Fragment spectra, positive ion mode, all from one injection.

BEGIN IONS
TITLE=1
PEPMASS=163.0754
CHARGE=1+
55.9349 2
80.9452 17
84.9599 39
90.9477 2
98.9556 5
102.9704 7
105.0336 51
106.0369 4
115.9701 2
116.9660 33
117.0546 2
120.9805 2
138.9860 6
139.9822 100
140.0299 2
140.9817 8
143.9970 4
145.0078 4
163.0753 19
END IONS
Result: Ion formula C10H11O2+; adduct and structure open. May be an in-source fragment. Some main peaks are unassigned, so the spectrum may be mixed. It comes off at 0.2 min.

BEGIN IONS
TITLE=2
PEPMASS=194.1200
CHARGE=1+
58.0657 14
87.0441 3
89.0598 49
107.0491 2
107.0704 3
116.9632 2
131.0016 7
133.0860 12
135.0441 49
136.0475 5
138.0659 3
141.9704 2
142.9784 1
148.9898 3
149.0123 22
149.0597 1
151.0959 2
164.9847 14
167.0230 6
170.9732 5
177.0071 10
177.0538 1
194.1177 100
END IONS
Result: Ion C11H16NO2+, likely [M+H]+ of C11H15NO2; structure open. Estimated probability 0.87. It comes off at 0.2 min.
Annotated peaks: 58.0657 = C3H8N+ | 87.0441 = C4H7O2+ | 107.0491 = C7H7O+ (loss of C4H9NO) | 135.0441 = C8H7O2+ (loss of C3H9N) | 194.1177 = C11H16NO2+ precursor

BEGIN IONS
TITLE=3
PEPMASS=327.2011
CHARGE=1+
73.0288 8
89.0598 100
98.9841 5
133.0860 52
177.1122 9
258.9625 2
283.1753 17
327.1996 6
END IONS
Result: [M+H]+ of C14H30O8; best candidate, uncertain: heptaethylene glycol, OCCOCCOCCOCCOCCOCCOCCO. Class: Organooxygen compounds. Estimated probability 0.59. It comes off at 0.2 min.
Annotated peaks: 73.0288 = C3H5O2+ | 89.0598 = C4H9O2+ | 133.0860 = C6H13O3+ | 177.1122 = C8H17O4+ | 283.1753 = C12H27O7+ (loss of C2H4O) | 327.1996 = C14H31O8+ precursor
Chance of each structure for C14H30O8 [M+H]+: heptaethylene glycol, OCCOCCOCCOCCOCCOCCOCCO: 0.59 | none of these: 0.41

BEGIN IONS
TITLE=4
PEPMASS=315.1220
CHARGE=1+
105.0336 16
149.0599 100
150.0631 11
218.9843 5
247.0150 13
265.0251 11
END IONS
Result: Likely Diethylene glycol dibenzoate, O=C(OCCOCCOC(=O)c1ccccc1)c1ccccc1 (C18H18O5, [M+H]+). A better scan would help confirm this. Estimated probability 0.72. It comes off at 0.2 min.
Annotated peaks: 105.0336 = C7H5O+ benzoyl | 149.0599 = C9H9O2+
Chance of each structure for C18H18O5 [M+H]+: Diethylene glycol dibenzoate, O=C(OCCOCCOC(=O)c1ccccc1)c1ccccc1: 0.72 | none of these: 0.28

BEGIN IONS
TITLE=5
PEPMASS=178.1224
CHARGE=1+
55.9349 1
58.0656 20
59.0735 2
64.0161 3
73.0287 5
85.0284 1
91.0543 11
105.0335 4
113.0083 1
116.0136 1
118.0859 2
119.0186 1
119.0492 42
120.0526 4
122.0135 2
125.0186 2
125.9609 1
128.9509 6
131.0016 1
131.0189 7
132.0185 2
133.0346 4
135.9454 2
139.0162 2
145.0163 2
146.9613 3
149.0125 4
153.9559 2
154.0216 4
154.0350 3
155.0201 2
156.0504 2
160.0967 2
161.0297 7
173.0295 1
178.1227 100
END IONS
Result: [M]+ of C11H16NO; best candidate, uncertain: trimethyl(phenacyl)azanium, C[N+](C)(C)CC(=O)c1ccccc1. Estimated probability 0.58. It comes off at 0.2 min.
Annotated peaks: 58.0656 = C3H8N+ | 91.0543 = C7H7+ (loss of C4H9NO) | 105.0335 = C7H5O+ (loss of C4H11N) | 119.0492 = C8H7O+ (loss of C3H9N) | 178.1227 = C11H16NO+ precursor
Chance of each structure for C11H16NO [M]+: trimethyl(phenacyl)azanium, C[N+](C)(C)CC(=O)c1ccccc1: 0.58 | none of these: 0.42

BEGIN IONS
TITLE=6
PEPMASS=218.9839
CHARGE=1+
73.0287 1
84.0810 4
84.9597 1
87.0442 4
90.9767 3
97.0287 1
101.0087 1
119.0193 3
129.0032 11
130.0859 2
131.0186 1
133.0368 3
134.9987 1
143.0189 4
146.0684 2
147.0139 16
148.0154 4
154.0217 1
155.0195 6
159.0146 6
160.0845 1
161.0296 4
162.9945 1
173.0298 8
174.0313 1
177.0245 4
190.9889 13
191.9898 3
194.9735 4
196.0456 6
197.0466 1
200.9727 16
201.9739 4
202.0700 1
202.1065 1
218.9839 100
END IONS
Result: Tentative composition C6H5Cl2N4O+. A better scan would help confirm this. It comes off at 0.2 min.

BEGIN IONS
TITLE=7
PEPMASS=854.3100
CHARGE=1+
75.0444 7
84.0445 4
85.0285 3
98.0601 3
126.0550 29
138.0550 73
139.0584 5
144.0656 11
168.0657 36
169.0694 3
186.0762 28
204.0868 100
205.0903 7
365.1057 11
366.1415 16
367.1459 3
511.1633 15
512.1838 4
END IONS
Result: Ion C32H56NO25+, likely [M+H]+ of C32H55NO25; structure open. Class: Organooxygen compounds. Estimated probability 0.99. It comes off at 0.3 min.
Annotated peaks: 75.0444 = C3H7O2+ | 84.0445 = C4H6NO+ | 126.0550 = C6H8NO2+ | 138.0550 = C7H8NO2+ | 144.0656 = C6H10NO3+ | 168.0657 = C8H10NO3+ | 186.0762 = C8H12NO4+ | 204.0868 = C8H14NO5+ | 365.1057 = C24H15NO3+• | 366.1415 = C14H24NO10+ | 511.1633 = C20H31O15+
Chance of each structure for C32H55NO25 [M+H]+: CC(=O)NC1C(OC2C(O)C(CO)OC(OC3C(CO)OC(O)C(O)C3O)C2O)OC(CO)C(OC2OC(C)C(O)C(O)C2O)C1OC1OC(CO)C(O)C(O)C1O: 0.05 | Glycan LNFP III, CC(=O)NC1C(OC2C(O)C(CO)OC(OC3C(CO)OC(O)C(O)C3O)C2O)OC(CO)C(OC2OC(CO)C(O)C(O)C2O)C1OC1OC(C)C(O)C(O)C1O: 0.05 | CC(=O)NC1C(OC2C(CO)OC(OC3C(CO)OC(O)C(O)C3O)C(O)C2O)OC(CO)C(OC2OC(CO)C(O)C(O)C2O)C1OC1OC(C)C(O)C(O)C1O: 0.04 | Lacto-N-fucopentaose-2, CC(=O)NC1C(OC2C(O)C(CO)OC(OC(C(O)CO)C(O)C(O)C=O)C2O)OC(CO)C(OC2OC(C)C(O)C(O)C2O)C1OC1OC(CO)C(O)C(O)C1O: 0.04 | none of these: 0.82

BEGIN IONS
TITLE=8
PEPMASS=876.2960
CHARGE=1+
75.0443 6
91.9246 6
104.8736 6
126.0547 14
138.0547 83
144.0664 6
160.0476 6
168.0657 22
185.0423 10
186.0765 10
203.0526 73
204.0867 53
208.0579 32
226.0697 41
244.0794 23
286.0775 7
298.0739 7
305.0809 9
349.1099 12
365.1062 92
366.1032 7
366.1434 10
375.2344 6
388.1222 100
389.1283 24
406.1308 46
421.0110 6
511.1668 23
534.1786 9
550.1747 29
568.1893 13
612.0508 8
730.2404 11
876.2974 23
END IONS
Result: Ion C32H55NNaO25+, likely [M+Na]+ of C32H55NO25; structure open. Class: Organooxygen compounds. Estimated probability 0.97. It comes off at 0.3 min.
Annotated peaks: 75.0443 = C3H7O2+ | 126.0547 = C6H8NO2+ | 138.0547 = C7H8NO2+ | 144.0664 = C6H10NO3+ | 168.0657 = C8H10NO3+ | 185.0423 = C6H10NaO5+ | 186.0765 = C8H12NO4+ | 203.0526 = C6H12NaO6+ | 204.0867 = C8H14NO5+ | 208.0579 = C8H11NNaO4+ | 226.0697 = C8H13NNaO5+ | 244.0794 = C8H15NNaO6+ | 286.0775 = C8H16NO10+ | 298.0739 = C7H17NNaO10+ | 305.0809 = C19H13O4+ | 349.1099 = C12H22NaO10+ | 366.1032 = C13H20NO11+ | 534.1786 = C20H33NNaO14+ | 568.1893 = C22H34NO16+ | 876.2974 = C32H55NNaO25+ precursor
Chance of each structure for C32H55NO25 [M+Na]+: Lacto-N-fucopentaose V, CC(=O)NC1C(OC2C(O)C(CO)OC(OC(C(O)CO)C(OC3OC(C)C(O)C(O)C3O)C(O)C=O)C2O)OC(CO)C(O)C1OC1OC(CO)C(O)C(O)C1O: 0.07 | CC(=O)NC1C(OC2C(O)C(CO)OC(OC3C(CO)OC(OC4OC(C)C(O)C(O)C4O)C(O)C3O)C2O)OC(CO)C(O)C1OC1OC(CO)C(O)C(O)C1O: 0.04 | CC(=O)NC1C(OC2C(O)C(CO)OC(OC3C(CO)OC(O)C(O)C3OC3OC(C)C(O)C(O)C3O)C2O)OC(CO)C(O)C1OC1OC(CO)C(O)C(O)C1O: 0.04 | Lacto-N-fucopentaose-2, CC(=O)NC1C(OC2C(O)C(CO)OC(OC(C(O)CO)C(O)C(O)C=O)C2O)OC(CO)C(OC2OC(C)C(O)C(O)C2O)C1OC1OC(CO)C(O)C(O)C1O: 0.04 | none of these: 0.81

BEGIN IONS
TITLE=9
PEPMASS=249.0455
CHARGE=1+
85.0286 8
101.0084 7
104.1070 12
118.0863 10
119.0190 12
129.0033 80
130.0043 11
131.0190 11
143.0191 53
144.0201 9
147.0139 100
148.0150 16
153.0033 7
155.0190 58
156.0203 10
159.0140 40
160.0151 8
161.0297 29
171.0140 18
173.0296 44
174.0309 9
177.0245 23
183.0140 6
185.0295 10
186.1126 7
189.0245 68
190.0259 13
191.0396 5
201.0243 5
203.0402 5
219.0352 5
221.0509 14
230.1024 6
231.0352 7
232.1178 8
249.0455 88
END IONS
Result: Losses from the precursor: CO to 221.0509, C2H4O2 to 189.0245. No formula scored well. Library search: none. It comes off at 0.3 min.

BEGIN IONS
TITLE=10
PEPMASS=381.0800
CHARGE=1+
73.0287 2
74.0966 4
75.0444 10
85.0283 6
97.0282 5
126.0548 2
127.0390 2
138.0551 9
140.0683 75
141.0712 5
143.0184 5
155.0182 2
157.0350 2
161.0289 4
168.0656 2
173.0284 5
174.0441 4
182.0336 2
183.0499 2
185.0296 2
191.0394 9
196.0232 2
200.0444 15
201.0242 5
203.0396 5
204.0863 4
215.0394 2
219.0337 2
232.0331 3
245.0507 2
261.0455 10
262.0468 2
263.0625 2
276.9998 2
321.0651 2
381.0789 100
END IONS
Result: Tentative composition C12H22KO11+. A better scan would help confirm this. It comes off at 0.3 min.

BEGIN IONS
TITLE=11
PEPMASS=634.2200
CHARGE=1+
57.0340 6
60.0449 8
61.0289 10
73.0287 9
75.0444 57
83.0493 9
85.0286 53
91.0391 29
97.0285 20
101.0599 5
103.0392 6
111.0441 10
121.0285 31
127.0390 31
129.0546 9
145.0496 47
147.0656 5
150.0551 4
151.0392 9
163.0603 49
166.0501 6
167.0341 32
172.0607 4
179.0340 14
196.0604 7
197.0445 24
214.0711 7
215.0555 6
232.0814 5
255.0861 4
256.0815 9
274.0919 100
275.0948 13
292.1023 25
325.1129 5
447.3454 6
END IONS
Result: Ion C23H40NO19+, likely [M+H]+ of C23H39NO19; structure open. Estimated probability 0.98. It comes off at 0.3 min.
Annotated peaks: 57.0340 = C3H5O+ | 60.0449 = C2H6NO+ | 61.0289 = C2H5O2+ | 73.0287 = C3H5O2+ | 75.0444 = C3H7O2+ | 83.0493 = C5H7O+ | 85.0286 = C4H5O2+ | 91.0391 = C3H7O3+ | 97.0285 = C5H5O2+ | 101.0599 = C5H9O2+ | 103.0392 = C4H7O3+ | 111.0441 = C6H7O2+ | 121.0285 = C7H5O2+ | 127.0390 = C6H7O3+ | 129.0546 = C6H9O3+ | 145.0496 = C6H9O4+ | 147.0656 = C6H11O4+ | 150.0551 = C8H8NO2+ | 151.0392 = C8H7O3+ | 163.0603 = C6H11O5+ | 166.0501 = C8H8NO3+ | 167.0341 = C8H7O4+ | 172.0607 = C7H10NO4+ | 179.0340 = C9H7O4+ | 196.0604 = C9H10NO4+ | 197.0445 = C9H9O5+ | 214.0711 = C9H12NO5+ | 215.0555 = C9H11O6+ | 232.0814 = C9H14NO6+ | 255.0861 = C12H15O6+ | 256.0815 = C11H14NO6+ | 274.0919 = C11H16NO7+ | 292.1023 = C11H18NO8+ | 325.1129 = C12H21O10+
Chance of each structure for C23H39NO19 [M+H]+: Glycan 3'-Sialyllactose, CC(=O)NC1C(O)CC(OC2C(O)C(CO)OC(OC3C(CO)OC(O)C(O)C3O)C2O)(C(=O)O)OC1C(O)C(O)CO: 0.30 | Glycan 6'-Sialyllactose, CC(=O)NC1C(O)CC(OCC2OC(OC3C(CO)OC(O)C(O)C3O)C(O)C(O)C2O)(C(=O)O)OC1C(O)C(O)CO: 0.15 | 3'-Sialyllactose, CC(=O)NC1C(O)CC(OC2C(O)C(CO)OC(OC(C(O)CO)C(O)C(O)C=O)C2O)(C(=O)O)OC1C(O)C(O)CO: 0.09 | CC(=O)NC1C(O)CC(OCC2OC(OC(C(O)CO)C(O)C(O)C=O)C(O)C(O)C2O)(C(=O)O)OC1C(O)C(O)CO: 0.06 | CC(=O)NC1C(O)CC(OC2C(O)C(CO)OC(OC3C(O)C(O)OC(CO)C3O)C2O)(C(=O)O)OC1C(O)C(O)CO: 0.04 | none of these: 0.36

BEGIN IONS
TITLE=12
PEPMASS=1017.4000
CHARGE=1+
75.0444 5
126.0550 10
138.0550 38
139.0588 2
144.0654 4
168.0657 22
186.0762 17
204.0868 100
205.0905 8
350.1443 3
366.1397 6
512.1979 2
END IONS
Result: Tentative composition C38H69N2O29+. Another ion of the same compound would help confirm this. Estimated probability 0.69. It comes off at 0.3 min.
Annotated peaks: 75.0444 = C3H7O2+ | 126.0550 = C6H8NO2+ | 138.0550 = C7H8NO2+ | 144.0654 = C6H10NO3+ | 168.0657 = C8H10NO3+ | 186.0762 = C8H12NO4+ | 204.0868 = C8H14NO5+ | 366.1397 = C14H24NO10+

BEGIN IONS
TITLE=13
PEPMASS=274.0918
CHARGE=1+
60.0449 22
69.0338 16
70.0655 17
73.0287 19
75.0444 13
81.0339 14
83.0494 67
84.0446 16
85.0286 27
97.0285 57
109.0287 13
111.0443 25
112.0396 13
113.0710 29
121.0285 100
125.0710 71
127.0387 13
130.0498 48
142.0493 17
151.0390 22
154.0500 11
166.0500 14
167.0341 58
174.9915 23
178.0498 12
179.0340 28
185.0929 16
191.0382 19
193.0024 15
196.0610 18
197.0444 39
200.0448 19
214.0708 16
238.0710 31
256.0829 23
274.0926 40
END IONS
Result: Tentative composition C11H16NO7+. Estimated probability 0.89. It comes off at 0.4 min.
Annotated peaks: 60.0449 = C2H6NO+ | 69.0338 = C4H5O+ | 70.0655 = C4H8N+ | 73.0287 = C3H5O2+ | 75.0444 = C3H7O2+ | 81.0339 = C5H5O+ | 83.0494 = C5H7O+ | 84.0446 = C4H6NO+ | 85.0286 = C4H5O2+ | 97.0285 = C5H5O2+ | 109.0287 = C6H5O2+ | 111.0443 = C6H7O2+ | 112.0396 = C5H6NO2+ | 121.0285 = C7H5O2+ | 127.0387 = C6H7O3+ | 130.0498 = C5H8NO3+ | 142.0493 = C6H8NO3+ | 151.0390 = C8H7O3+ | 154.0500 = C7H8NO3+ | 166.0500 = C8H8NO3+ | 167.0341 = C8H7O4+ | 178.0498 = C9H8NO3+ (loss of C2H8O4) | 179.0340 = C9H7O4+ (loss of C2H9NO3) | 196.0610 = C9H10NO4+ (loss of C2H6O3) | 197.0444 = C9H9O5+ (loss of C2H7NO2) | 214.0708 = C9H12NO5+ (loss of C2H4O2) | 238.0710 = C11H12NO5+ (loss of 2 H2O) | 256.0829 = C11H14NO6+ (loss of H2O) | 274.0926 = C11H16NO7+ precursor
Chance of each structure: 5-N-Acetyl-2-deoxy-2,3-didehydro-neuraminic acid, CC(=O)NC1C(O)C=C(C(=O)O)OC1C(O)C(O)CO as [M+H-H2O]+: 0.18 | N-acetylneuraminate, CC(=O)NC1C(O)CC(O)(C(=O)O)OC1C(O)C(O)CO as [M+H-2H2O]+: 0.15 | none of these: 0.67

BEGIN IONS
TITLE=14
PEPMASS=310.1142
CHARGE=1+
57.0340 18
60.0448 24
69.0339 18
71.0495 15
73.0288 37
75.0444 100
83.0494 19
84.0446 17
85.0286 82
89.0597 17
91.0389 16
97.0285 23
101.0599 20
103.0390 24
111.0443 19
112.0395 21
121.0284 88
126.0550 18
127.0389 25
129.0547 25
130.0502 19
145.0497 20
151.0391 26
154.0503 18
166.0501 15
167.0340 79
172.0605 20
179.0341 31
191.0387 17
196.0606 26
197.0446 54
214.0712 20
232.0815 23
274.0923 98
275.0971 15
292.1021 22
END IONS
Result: Likely N-acetylneuraminate, CC(=O)NC1C(O)CC(O)(C(=O)O)OC1C(O)C(O)CO or a close isomer (C11H19NO9, [M+H]+). Estimated probability 0.84. It comes off at 0.4 min.
Annotated peaks: 57.0340 = C3H5O+ | 60.0448 = C2H6NO+ | 69.0339 = C4H5O+ | 71.0495 = C4H7O+ | 73.0288 = C3H5O2+ | 75.0444 = C3H7O2+ | 83.0494 = C5H7O+ | 84.0446 = C4H6NO+ | 85.0286 = C4H5O2+ | 89.0597 = C4H9O2+ | 91.0389 = C3H7O3+ | 97.0285 = C5H5O2+ | 101.0599 = C5H9O2+ | 103.0390 = C4H7O3+ | 111.0443 = C6H7O2+ | 112.0395 = C5H6NO2+ | 121.0284 = C7H5O2+ | 126.0550 = C6H8NO2+ | 127.0389 = C6H7O3+ | 129.0547 = C6H9O3+ | 130.0502 = C5H8NO3+ | 145.0497 = C6H9O4+ | 151.0391 = C8H7O3+ | 154.0503 = C7H8NO3+ | 166.0501 = C8H8NO3+ | 167.0340 = C8H7O4+ | 172.0605 = C7H10NO4+ | 179.0341 = C9H7O4+ | 196.0606 = C9H10NO4+ | 197.0446 = C9H9O5+ | 214.0712 = C9H12NO5+ (loss of C2H8O4) | 232.0815 = C9H14NO6+ (loss of C2H6O3) | 274.0923 = C11H16NO7+ (loss of 2 H2O) | 292.1021 = C11H18NO8+ (loss of H2O)
Chance of each structure for C11H19NO9 [M+H]+: N-acetylneuraminate, CC(=O)NC1C(O)CC(O)(C(=O)O)OC1C(O)C(O)CO: 0.46 | CC(=O)NC1C(O)CC2(OC1C(O)C(O)CO)OC2(O)O: 0.12 | Aceneuramic acid, CC(=O)NC(C(O)CC(=O)C(=O)O)C(O)C(O)C(O)CO: 0.11 | CC(=O)NC(C(O)C(O)CO)C1OC(O)(C(=O)O)CC1O: 0.06 | CC(=O)NC1CC(O)(C(=O)O)OC(C(O)C(O)CO)C1O: 0.05 | none of these: 0.20

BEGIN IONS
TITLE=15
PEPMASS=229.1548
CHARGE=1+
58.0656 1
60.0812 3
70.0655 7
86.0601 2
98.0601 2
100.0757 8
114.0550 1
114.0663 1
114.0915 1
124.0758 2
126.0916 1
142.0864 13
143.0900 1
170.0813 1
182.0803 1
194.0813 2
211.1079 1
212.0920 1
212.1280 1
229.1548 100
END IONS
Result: [M]+ of C11H21N2O3; best candidate, uncertain: Tmap, CC(C(=O)N1CCCC1C(=O)[O-])[N+](C)(C)C. Class: Carboxylic acids and derivatives. Estimated probability 0.68. It comes off at 0.4 min.
Annotated peaks: 58.0656 = C3H8N+ | 60.0812 = C3H10N+ | 70.0655 = C4H8N+ | 86.0601 = C4H8NO+ | 98.0601 = C5H8NO+ | 100.0757 = C5H10NO+ | 114.0550 = C5H8NO2+ | 114.0915 = C6H12NO+ | 124.0758 = C7H10NO+ | 126.0916 = C7H12NO+ | 142.0864 = C7H12NO2+ (loss of C4H9NO) | 170.0813 = C8H12NO3+ (loss of C3H9N) | 212.1280 = C11H18NO3+ (loss of NH3) | 229.1548 = C11H21N2O3+ precursor
Chance of each structure for C11H20N2O3 [M]+: Tmap, CC(C(=O)N1CCCC1C(=O)[O-])[N+](C)(C)C: 0.68 | none of these: 0.32

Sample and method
Sample origin: Homo sapiens
Instrument: Q Exactive
This injection: extract: ethanol-water (9:1); time: day 7; material: feces; method: C18 reverse phase, positive ESI, Q Exactive
